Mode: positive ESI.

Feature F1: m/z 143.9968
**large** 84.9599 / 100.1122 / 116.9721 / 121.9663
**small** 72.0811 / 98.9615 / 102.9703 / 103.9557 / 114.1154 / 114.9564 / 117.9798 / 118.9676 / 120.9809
Likely inorganic or metal-containing ion. RT = 183 s

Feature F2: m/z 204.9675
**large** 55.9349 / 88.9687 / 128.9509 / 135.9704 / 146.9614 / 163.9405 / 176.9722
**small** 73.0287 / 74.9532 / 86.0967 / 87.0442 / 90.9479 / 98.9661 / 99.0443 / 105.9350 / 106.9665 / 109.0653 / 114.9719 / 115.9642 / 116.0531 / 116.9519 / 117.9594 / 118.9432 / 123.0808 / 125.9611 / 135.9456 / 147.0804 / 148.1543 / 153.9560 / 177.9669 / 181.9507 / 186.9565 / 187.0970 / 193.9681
Likely inorganic or metal-containing ion. RT = 242 s

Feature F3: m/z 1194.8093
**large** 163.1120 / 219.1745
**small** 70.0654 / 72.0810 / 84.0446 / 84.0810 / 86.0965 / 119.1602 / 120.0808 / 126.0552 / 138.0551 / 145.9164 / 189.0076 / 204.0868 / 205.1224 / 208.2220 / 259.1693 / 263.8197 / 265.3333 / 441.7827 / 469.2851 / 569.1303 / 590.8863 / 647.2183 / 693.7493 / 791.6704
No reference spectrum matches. Formula: undetermined. Small ions: 163.1120 C11H15O+, 138.0551 C7H8NO2+, 126.0552 C6H8NO2+, 120.0808 C8H10N+, 86.0965 C5H12N+, 84.0810 C5H10N+, 84.0446 C4H6NO+, 72.0810 C4H10N+, 70.0654 C4H8N+. RT = 252 s

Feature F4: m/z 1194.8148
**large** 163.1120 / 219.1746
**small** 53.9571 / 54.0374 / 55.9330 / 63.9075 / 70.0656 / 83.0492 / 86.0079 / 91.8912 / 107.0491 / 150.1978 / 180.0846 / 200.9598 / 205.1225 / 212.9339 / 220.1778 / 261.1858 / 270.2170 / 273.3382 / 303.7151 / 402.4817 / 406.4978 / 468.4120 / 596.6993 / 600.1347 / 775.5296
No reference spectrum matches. Formula: undetermined. Small ions: 163.1120 C11H15O+, 107.0491 C7H7O+, 83.0492 C5H7O+, 70.0656 C4H8N+. RT = 307 s

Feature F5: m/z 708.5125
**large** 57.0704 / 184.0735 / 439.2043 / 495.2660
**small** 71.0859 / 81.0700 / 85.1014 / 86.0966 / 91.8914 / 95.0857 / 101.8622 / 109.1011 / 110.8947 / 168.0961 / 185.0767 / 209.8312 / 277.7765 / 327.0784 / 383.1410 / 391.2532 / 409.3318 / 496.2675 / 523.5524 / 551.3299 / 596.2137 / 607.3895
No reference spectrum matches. Formula: undetermined. Small ions: 109.1011 C8H13+, 95.0857 C7H11+, 86.0966 C5H12N+, 85.1014 C6H13+, 81.0700 C6H9+, 71.0859 C5H11+, 57.0704 C4H9+. RT = 323 s

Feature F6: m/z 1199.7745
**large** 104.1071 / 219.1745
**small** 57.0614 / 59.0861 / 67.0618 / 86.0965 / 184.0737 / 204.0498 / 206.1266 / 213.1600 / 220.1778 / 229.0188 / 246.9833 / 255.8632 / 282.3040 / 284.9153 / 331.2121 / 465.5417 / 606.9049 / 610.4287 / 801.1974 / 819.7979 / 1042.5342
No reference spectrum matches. Formula: undetermined. Small ions: 104.1071 C5H14NO+, 86.0965 C5H12N+, 59.0861 C4H11+. Often a marker: 104.1071 (choline); isomers are possible. RT = 333 s

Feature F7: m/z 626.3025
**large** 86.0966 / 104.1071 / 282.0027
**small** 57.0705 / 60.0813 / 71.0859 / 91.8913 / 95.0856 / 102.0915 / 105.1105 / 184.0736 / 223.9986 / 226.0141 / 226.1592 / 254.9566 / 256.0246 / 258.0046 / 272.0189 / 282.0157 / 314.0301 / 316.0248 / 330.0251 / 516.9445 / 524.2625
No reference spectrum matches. Ranked ion formulas (unconfirmed): C28H52NO10S2+ (91% of fragment height). Small ions: 104.1071 C5H14NO+, 102.0915 C5H12NO+, 95.0856 C7H11+, 86.0966 C5H12N+, 71.0859 C5H11+, 60.0813 C3H10N+. Often a marker: 104.1071 (choline); isomers are possible. RT = 333 s

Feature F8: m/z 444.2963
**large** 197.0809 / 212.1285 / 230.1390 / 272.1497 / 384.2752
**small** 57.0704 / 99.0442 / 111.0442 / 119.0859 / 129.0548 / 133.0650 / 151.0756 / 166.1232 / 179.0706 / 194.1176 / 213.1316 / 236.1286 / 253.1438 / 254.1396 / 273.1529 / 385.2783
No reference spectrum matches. Ranked ion formulas (unconfirmed): C23H42NO7+ (87% of fragment height). Under C23H42NO7+: fragments: 384.2752 C21H38NO5+, 272.1497 C13H22NO5+, 254.1396 C13H20NO4+, 253.1438 C14H21O4+, 236.1286 C13H18NO3+, 230.1390 C11H20NO4+, 212.1285 C11H18NO3+, 197.0809 C10H13O4+, 194.1176 C11H16NO2+, 179.0706 C10H11O3+, 166.1232 C10H16NO+, 151.0756 C9H11O2+, 133.0650 C9H9O+, 129.0548 C6H9O3+, 119.0859 C9H11+, 111.0442 C6H7O2+, 99.0442 C5H7O2+, 57.0704 C4H9+. Losses from the precursor: C2H4O2 to 384.2752. RT = 334 s

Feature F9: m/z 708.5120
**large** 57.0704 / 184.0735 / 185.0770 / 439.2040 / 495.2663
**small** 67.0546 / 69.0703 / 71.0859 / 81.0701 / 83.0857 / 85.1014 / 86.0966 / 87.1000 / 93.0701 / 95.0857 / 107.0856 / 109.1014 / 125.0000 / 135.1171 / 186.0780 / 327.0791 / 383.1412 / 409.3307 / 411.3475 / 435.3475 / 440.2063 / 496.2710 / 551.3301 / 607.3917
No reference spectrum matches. Formula: undetermined. Small ions: 135.1171 C10H15+, 109.1014 C8H13+, 95.0857 C7H11+, 86.0966 C5H12N+, 83.0857 C6H11+, 81.0701 C6H9+, 71.0859 C5H11+, 69.0703 C5H9+, 67.0546 C5H7+, 57.0704 C4H9+. RT = 366 s

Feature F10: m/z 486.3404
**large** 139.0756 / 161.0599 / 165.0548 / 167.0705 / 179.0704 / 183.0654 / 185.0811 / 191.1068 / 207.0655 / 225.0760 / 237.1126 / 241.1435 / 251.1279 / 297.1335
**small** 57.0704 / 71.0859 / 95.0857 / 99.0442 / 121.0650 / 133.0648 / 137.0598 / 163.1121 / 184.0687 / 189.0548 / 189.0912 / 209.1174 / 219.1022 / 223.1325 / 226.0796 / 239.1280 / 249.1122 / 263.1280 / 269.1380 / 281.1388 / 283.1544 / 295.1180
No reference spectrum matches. Ranked ion formulas (unconfirmed): C24H49NNaO7+ (95% of fragment height). Small ions: 163.1121 C11H15O+, 139.0756 C8H11O2+, 121.0650 C8H9O+, 99.0442 C5H7O2+, 95.0857 C7H11+, 71.0859 C5H11+, 57.0704 C4H9+. RT = 381 s

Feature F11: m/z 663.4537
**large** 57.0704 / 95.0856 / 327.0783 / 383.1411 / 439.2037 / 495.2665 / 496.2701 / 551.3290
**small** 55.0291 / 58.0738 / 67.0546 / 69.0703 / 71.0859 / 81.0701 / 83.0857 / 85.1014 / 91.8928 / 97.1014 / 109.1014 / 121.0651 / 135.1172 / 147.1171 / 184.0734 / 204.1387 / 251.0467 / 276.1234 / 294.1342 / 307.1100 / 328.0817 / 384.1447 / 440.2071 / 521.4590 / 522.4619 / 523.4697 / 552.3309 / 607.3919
Tentatively Tris(2,4-di-tert-butylphenyl)phosphate, CC(C)(C)c1ccc(OP(=O)(Oc2ccc(C(C)(C)C)cc2C(C)(C)C)Oc2ccc(C(C)(C)C)cc2C(C)(C)C)c(C(C)(C)C)c1 or a related isomer (C42H63O4P, [M+H]+). RT = 387 s.
Fragment ions: 57.0704 = C4H9+; 67.0546 = C5H7+; 69.0703 = C5H9+; 71.0859 = C5H11+; 81.0701 = C6H9+; 83.0857 = C6H11+; 85.1014 = C6H13+; 95.0856 = C7H11+; 97.1014 = C7H13+; 109.1014 = C8H13+; 121.0651 = C8H9O+; 135.1172 = C10H15+; 147.1171 = C11H15+; 251.0467 = C12H12O4P+; 307.1100 = C16H20O4P+; 327.0783 = C18H16O4P+; 383.1411 = C22H24O4P+; 439.2037 = C26H32O4P+; 495.2665 = C30H40O4P+; 551.3290 = C34H48O4P+; 607.3919 = C38H56O4P+ (C4H8 lost)
Ranked candidates for C42H63O4P [M+H]+: Tris(2,4-di-tert-butylphenyl)phosphate, CC(C)(C)c1ccc(OP(=O)(Oc2ccc(C(C)(C)C)cc2C(C)(C)C)Oc2ccc(C(C)(C)C)cc2C(C)(C)C)c(C(C)(C)C)c1 16%; tris(3,5-ditert-butylphenyl) phosphate, CC(C)(C)c1cc(OP(=O)(Oc2cc(C(C)(C)C)cc(C(C)(C)C)c2)Oc2cc(C(C)(C)C)cc(C(C)(C)C)c2)cc(C(C)(C)C)c1 4%; none of these 80%

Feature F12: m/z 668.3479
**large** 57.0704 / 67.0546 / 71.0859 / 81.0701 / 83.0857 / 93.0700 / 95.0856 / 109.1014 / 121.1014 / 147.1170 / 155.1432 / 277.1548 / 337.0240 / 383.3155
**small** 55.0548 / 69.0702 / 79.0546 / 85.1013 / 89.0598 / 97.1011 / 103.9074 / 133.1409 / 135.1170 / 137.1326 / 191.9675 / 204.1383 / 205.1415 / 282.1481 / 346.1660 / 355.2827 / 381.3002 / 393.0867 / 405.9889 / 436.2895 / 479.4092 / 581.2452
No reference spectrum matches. Formula: undetermined. Small ions: 155.1432 C10H19O+, 147.1170 C11H15+, 137.1326 C10H17+, 135.1170 C10H15+, 121.1014 C9H13+, 109.1014 C8H13+, 97.1011 C7H13+, 95.0856 C7H11+, 93.0700 C7H9+, 89.0598 C4H9O2+, 85.1013 C6H13+, 83.0857 C6H11+, 81.0701 C6H9+, 79.0546 C6H7+, 71.0859 C5H11+, 69.0702 C5H9+, 67.0546 C5H7+, 57.0704 C4H9+, 55.0548 C4H7+. Often a marker: 89.0598 (polyethylene glycol unit); isomers are possible. RT = 396 s

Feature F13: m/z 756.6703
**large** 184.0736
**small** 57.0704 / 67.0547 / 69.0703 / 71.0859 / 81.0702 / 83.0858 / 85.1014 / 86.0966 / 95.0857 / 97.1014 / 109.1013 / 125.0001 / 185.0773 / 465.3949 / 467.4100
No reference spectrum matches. Formula: undetermined. Small ions: 109.1013 C8H13+, 95.0857 C7H11+, 86.0966 C5H12N+, 85.1014 C6H13+, 83.0858 C6H11+, 81.0702 C6H9+, 71.0859 C5H11+, 69.0703 C5H9+, 67.0547 C5H7+, 57.0704 C4H9+. RT = 401 s

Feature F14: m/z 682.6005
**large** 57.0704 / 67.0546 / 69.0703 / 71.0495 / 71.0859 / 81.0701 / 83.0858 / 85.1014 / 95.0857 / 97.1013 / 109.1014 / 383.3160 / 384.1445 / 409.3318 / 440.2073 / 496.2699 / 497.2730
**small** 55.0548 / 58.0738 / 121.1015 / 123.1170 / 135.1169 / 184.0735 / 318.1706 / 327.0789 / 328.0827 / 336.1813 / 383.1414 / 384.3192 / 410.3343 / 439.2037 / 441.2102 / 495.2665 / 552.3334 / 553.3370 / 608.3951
Best ion formula, uncertain: C41H80NO6+. A better scan would help confirm this. RT = 403 s.
Fragment ions: 55.0548 = C4H7+; 57.0704 = C4H9+; 67.0546 = C5H7+; 69.0703 = C5H9+; 71.0495 = C4H7O+; 71.0859 = C5H11+; 81.0701 = C6H9+; 83.0858 = C6H11+; 85.1014 = C6H13+; 95.0857 = C7H11+; 97.1013 = C7H13+; 109.1014 = C8H13+; 121.1015 = C9H13+; 123.1170 = C9H15+; 135.1169 = C10H15+; 184.0735 = C9H12O4+•; 383.3160 = C23H43O4+; 409.3318 = C25H45O4+

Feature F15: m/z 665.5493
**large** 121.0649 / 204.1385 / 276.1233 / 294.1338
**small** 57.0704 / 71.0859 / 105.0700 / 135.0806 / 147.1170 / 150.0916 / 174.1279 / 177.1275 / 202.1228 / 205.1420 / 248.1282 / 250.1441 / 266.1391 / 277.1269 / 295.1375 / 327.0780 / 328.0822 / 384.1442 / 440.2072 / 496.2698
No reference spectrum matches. Formula: undetermined. Small ions: 174.1279 C12H16N+, 150.0916 C9H12NO+, 147.1170 C11H15+, 135.0806 C9H11O+, 121.0649 C8H9O+, 105.0700 C8H9+, 71.0859 C5H11+, 57.0704 C4H9+. RT = 410 s

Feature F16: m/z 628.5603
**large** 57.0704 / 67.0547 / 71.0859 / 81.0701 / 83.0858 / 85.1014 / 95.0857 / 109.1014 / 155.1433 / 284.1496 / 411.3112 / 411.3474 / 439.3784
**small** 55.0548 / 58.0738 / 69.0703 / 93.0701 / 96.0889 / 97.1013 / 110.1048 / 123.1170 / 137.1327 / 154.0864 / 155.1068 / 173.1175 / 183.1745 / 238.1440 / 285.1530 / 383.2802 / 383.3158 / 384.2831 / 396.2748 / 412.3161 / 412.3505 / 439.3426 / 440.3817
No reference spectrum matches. Formula: undetermined. Small ions: 173.1175 C9H17O3+, 155.1433 C10H19O+, 155.1068 C9H15O2+, 154.0864 C8H12NO2+, 137.1327 C10H17+, 123.1170 C9H15+, 109.1014 C8H13+, 97.1013 C7H13+, 95.0857 C7H11+, 93.0701 C7H9+, 85.1014 C6H13+, 83.0858 C6H11+, 81.0701 C6H9+, 71.0859 C5H11+, 69.0703 C5H9+, 67.0547 C5H7+, 57.0704 C4H9+. RT = 428 s

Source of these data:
Species: Mus musculus
Acquired on: Q Exactive
Preparation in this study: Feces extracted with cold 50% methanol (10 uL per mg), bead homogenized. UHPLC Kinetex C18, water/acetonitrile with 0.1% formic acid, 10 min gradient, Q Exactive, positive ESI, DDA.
Sample metadata: method: C18 positive mode DDA Q Exactive
Dataset: Maternal Infant Mouse Antibiotics
